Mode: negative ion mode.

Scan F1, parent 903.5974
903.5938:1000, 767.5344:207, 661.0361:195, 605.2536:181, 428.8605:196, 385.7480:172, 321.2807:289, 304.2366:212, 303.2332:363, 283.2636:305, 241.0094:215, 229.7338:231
Tentatively the lipid PI 39:2 (C48H89O13P, [M-H]-). Eluted at 597 s. CE 25.

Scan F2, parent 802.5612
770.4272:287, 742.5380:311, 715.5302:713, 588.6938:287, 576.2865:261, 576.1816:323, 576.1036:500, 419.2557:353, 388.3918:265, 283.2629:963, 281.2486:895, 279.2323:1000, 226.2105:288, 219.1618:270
Ion formula C43H81NO10P-; adduct and structure open. Eluted at 602 s. CE 25.

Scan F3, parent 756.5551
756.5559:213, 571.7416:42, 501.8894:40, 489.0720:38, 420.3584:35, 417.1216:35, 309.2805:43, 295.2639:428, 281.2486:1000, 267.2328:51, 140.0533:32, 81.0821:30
C42H79NO8P-; most likely C42H80NO8P as [M-H]-. No structure assigned. Confidence 0.96. Eluted at 621 s. CE 25.
Peak assignments: 267.2328 C17H31O2- | 281.2486 C18H33O2- | 295.2639 C19H35O2- | 309.2805 C20H37O2- | 756.5559 C42H79NO8P- precursor

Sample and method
Sample origin: Homo sapiens
Mass spectrometer: Thermo Q Exactive Orbitrap
Sample: blank injection
Study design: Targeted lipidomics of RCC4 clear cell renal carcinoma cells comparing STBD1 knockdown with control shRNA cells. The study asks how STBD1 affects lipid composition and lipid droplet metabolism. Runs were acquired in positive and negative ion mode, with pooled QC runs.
Extract: methanol-chloroform lipid extraction
Method: negative ion mode
Strain: RCC4
Medium: DMEM with 10% fetal bovine serum
Genotype: control shRNA (shNC)
Material: renal cancer cells
Study: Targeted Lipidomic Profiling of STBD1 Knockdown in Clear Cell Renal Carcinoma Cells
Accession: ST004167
